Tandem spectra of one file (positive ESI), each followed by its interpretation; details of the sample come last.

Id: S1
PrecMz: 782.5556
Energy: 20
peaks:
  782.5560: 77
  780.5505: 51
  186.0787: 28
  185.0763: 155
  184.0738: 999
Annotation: Likely the lipid PC 36:5 (C44H78NO8P, [M+H]+). What was isolated is the M+2 isotope of that ion. Estimated probability 0.89. tR 3.8 min.

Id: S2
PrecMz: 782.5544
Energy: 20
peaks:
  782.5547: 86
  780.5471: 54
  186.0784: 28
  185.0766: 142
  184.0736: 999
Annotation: Likely the lipid PC 36:5 (C44H78NO8P, [M+H]+). What was isolated is the M+2 isotope of that ion. Estimated probability 0.88. tR 3.9 min.

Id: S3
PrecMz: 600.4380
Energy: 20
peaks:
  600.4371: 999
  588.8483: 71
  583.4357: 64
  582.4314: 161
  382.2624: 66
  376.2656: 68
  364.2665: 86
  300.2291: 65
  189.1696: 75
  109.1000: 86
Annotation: Mass differences fit H2O to 582.4314. No formula scored well. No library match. tR 3.9 min.

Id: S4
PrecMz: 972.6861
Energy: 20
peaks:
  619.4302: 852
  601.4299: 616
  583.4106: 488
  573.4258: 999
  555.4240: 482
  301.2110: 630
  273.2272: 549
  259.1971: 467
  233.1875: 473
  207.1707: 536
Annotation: No formula scored well. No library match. tR 3.8 min.

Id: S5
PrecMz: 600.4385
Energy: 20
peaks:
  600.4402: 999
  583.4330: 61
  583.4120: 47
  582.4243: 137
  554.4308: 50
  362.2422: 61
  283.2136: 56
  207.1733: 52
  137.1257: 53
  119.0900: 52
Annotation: Mass differences fit NH3 to 583.4120. No formula scored well. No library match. tR 3.8 min.

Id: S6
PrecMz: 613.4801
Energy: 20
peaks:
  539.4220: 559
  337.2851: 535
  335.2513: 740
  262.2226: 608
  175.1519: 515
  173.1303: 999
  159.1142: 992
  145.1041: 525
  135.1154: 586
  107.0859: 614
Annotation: Tentative composition C39H65O5+. This scan alone may not settle the call. tR 3.8 min.

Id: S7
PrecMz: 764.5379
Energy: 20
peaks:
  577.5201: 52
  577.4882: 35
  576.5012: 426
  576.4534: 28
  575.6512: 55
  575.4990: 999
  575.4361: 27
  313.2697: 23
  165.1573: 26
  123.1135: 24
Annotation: Tentative composition C40H79NO10P+. tR 3.8 min.

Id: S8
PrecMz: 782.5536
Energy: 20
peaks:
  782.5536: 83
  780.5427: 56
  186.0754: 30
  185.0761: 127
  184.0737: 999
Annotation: Likely the lipid PC 36:5 (C44H78NO8P, [M+H]+). What was isolated is the M+2 isotope of that ion. Estimated probability 0.88. tR 3.8 min.

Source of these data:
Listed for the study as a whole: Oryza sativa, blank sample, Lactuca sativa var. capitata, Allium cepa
Acquired on: Waters Xevo G2 Q-Tof
Sample metadata: organism: Zingiber mioga; tissue: spike inflorescence
Project: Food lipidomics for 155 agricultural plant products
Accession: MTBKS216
